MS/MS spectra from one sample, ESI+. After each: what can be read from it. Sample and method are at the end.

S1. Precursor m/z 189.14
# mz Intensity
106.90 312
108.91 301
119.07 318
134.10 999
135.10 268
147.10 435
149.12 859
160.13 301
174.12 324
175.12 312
Best ion formula, uncertain: C12H17N2+. A better scan would help confirm this. Eluted at 8.7 min.

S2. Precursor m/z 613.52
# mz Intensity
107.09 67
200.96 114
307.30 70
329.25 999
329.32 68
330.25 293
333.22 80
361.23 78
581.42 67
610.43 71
Best ion formula, uncertain: C40H69O4+. Eluted at 8.9 min.

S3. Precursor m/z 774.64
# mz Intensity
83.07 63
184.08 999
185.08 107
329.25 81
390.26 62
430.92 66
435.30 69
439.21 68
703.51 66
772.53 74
Best ion formula, uncertain: C44H89NO7P+. Eluted at 8.9 min.
